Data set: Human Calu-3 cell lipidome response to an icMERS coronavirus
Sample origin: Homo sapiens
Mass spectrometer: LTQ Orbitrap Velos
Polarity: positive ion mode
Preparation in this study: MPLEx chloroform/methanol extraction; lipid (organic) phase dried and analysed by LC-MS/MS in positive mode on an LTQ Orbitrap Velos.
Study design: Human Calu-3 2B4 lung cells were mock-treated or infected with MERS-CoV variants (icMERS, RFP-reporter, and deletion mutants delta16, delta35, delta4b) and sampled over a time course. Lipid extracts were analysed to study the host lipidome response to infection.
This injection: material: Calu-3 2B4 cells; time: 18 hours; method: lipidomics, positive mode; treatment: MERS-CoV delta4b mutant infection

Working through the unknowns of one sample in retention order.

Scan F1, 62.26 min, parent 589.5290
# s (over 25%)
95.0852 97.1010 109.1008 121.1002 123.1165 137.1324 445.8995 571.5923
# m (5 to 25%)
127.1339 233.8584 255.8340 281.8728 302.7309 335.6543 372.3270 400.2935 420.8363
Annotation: Fragments with one fitting formula: 137.1324 C10H17+, 123.1165 C9H15+, 109.1008 C8H13+, 97.1010 C7H13+, 95.0852 C7H11+.

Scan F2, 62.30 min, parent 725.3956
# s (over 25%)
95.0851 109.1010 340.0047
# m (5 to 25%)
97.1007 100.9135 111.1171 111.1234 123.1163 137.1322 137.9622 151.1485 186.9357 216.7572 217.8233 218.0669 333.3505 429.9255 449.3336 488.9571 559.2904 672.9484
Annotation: Fragments with one fitting formula: 151.1485 C11H19+, 137.1322 C10H17+, 123.1163 C9H15+, 111.1171 C8H15+, 109.1010 C8H13+, 97.1007 C7H13+, 95.0851 C7H11+.

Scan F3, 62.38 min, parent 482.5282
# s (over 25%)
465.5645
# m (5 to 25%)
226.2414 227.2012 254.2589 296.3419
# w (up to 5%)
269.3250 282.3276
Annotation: The ion is C32H68NO+. This scan alone may not settle the call. Some main peaks are unassigned, so the spectrum may be mixed.

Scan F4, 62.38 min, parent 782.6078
# s (over 25%)
146.9818 363.2895 [C23H39O3+] 391.3206 [C25H43O3+] 599.4992
# m (5 to 25%)
95.0852 [C7H11+] 109.1011 [C8H13+] 121.1011 [C9H13+] 184.0733 [C5H15NO4P+] 264.2685 [C18H34N+] 265.2720 294.3157 [C20H40N+] 322.3470 [C22H44N+] 392.2924 [C20H43NO4P+] 420.3239 [C22H47NO4P+] 577.5161 723.4907
# w (up to 5%)
93.0697 [C7H9+] 107.0853 [C8H11+] 123.1170 135.1171 [C10H15+] 149.1326 173.1328
Annotation: Best ion formula, uncertain: C45H85NO7P+.

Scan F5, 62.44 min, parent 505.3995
# s (over 25%)
95.0853 [C7H11+] 97.1008 [C7H13+] 109.1012 [C8H13+] 111.1169 [C8H15+] 121.1012 [C9H13+] 123.1168 [C9H15+] 137.0597 [C8H9O2+] 137.1319 [C10H17+] 149.1323 [C11H17+] 151.1482 [C11H19+] 165.1633 [C12H21+] 251.2225 279.2520 283.3203 293.2665 364.2449 455.4582
# m (5 to 25%)
96.9088 152.9783 163.1483 [C12H19+] 195.1576 287.7133 329.6745 488.5181
Annotation: Best ion formula, uncertain: C30H53N2O4+. This scan alone may not settle the call.

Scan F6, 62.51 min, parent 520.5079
# s (over 25%)
256.2633 [C16H34NO+] 284.2945 [C18H38NO+]
# m (5 to 25%)
95.0852 [C7H11+] 97.1009 [C7H13+] 135.1168 [C10H15+] 247.2418 [C18H31+] 264.2684 [C18H34N+] 265.2522 [C18H33O+] 282.2791 [C18H36NO+]
# w (up to 5%)
109.1009 [C8H13+] 111.1167 121.1010 123.1168 149.1325 254.2476
Annotation: Tentatively N-hexadecanoyloctadec-9-enamide, CCCCCCCCC=CCCCCCCCC(=O)NC(=O)CCCCCCCCCCCCCCC or a related isomer (C34H65NO2, [M+H]+). Class: Fatty Acyls.
Candidates for C34H65NO2 [M+H]+, with the chance of each: N-hexadecanoyloctadec-9-enamide, CCCCCCCCC=CCCCCCCCC(=O)NC(=O)CCCCCCCCCCCCCCC (0.61) | not listed (0.39)

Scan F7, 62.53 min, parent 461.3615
# s (over 25%)
149.0231 [C8H5O3+]
# m (5 to 25%)
95.0851 [C7H11+] 97.1011 [C7H13+] 109.1002 [C8H13+] 123.1165 [C9H15+] 362.3797 363.3841
# w (up to 5%)
98.9001 102.9299 127.0545 244.9095 245.0902 269.3394 304.6678 355.3895 446.0273 447.1229
Annotation: Best ion formula, uncertain: C29H49O4+.
Candidates for C29H48O4 [M+H]+, with the chance of each: 1-O-decyl 2-O-undecyl benzene-1,2-dicarboxylate, CCCCCCCCCCCOC(=O)c1ccccc1C(=O)OCCCCCCCCCC (0.13) | 1-O-decyl 2-O-(9-methyldecyl) benzene-1,2-dicarboxylate, CCCCCCCCCCOC(=O)c1ccccc1C(=O)OCCCCCCCCC(C)C (0.05) | 1-O-hexadecyl 2-O-(3-methylbutyl) benzene-1,2-dicarboxylate, CCCCCCCCCCCCCCCCOC(=O)c1ccccc1C(=O)OCCC(C)C (0.03) | 2-O-(8-methylnonyl) 1-O-undecyl benzene-1,2-dicarboxylate, CCCCCCCCCCCOC(=O)c1ccccc1C(=O)OCCCCCCCC(C)C (0.03) | not listed (0.76)

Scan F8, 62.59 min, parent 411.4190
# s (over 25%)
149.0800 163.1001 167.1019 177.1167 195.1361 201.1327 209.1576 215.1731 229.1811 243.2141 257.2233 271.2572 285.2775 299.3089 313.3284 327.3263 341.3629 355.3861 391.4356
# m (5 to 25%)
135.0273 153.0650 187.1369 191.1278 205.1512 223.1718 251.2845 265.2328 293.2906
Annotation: Best ion formula, uncertain: C27H55O2+. Some main peaks are unassigned, so the spectrum may be mixed.

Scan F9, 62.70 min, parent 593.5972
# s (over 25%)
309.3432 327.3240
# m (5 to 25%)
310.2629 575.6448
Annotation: Best ion formula, uncertain: C38H77N2O2+. This scan alone may not settle the call. Some main peaks are unassigned, so the spectrum may be mixed.

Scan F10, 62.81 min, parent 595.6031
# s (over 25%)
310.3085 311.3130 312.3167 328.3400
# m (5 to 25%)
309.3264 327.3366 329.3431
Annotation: Best ion formula, uncertain: C38H77N2O2+. The selected precursor is its M+2 isotope peak.

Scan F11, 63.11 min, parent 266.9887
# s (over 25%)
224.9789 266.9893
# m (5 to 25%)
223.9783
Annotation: Likely inorganic or metal-containing ion.

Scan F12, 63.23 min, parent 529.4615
# s (over 25%)
147.0440 [C9H7O2+] 165.0545 [C9H9O3+] 203.1066 [C13H15O2+] 221.1172 [C13H17O3+] 259.1690 [C17H23O2+]
Annotation: Tentatively CCCCCCCCCCCCCCCCCCOC(=O)C=Cc1cc(C(C)(C)C)c(O)c(C(C)(C)C)c1 or a related isomer (C35H60O3, [M+H]+). Class: Fatty Acyls.
Candidates for C35H60O3 [M+H]+, with the chance of each: CCCCCCCCCCCCCCCCCCOC(=O)C=Cc1cc(C(C)(C)C)c(O)c(C(C)(C)C)c1 (0.70) | not listed (0.30)

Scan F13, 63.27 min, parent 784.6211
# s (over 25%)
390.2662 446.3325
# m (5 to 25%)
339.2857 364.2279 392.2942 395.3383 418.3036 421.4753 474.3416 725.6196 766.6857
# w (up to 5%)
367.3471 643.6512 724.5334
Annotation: The ion is C45H87NO7P+. This scan alone may not settle the call.

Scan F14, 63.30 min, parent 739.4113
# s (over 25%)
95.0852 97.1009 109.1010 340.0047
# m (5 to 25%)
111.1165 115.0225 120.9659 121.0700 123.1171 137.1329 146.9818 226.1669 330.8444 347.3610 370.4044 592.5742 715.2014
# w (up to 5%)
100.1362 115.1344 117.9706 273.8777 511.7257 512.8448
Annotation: Fragments with one fitting formula: 137.1329 C10H17+, 123.1171 C9H15+, 111.1165 C8H15+, 109.1010 C8H13+, 97.1009 C7H13+, 95.0852 C7H11+.

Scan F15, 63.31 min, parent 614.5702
# s (over 25%)
264.2687 [C18H34N+] 551.5947
# m (5 to 25%)
133.0865 275.2349 292.2970 297.3365 359.0605 385.3853 399.4063 424.8565 441.4475 455.4733 455.9875 502.3666
Annotation: The ion is C37H76NO5+. Class: Glycerolipids. This scan alone may not settle the call.
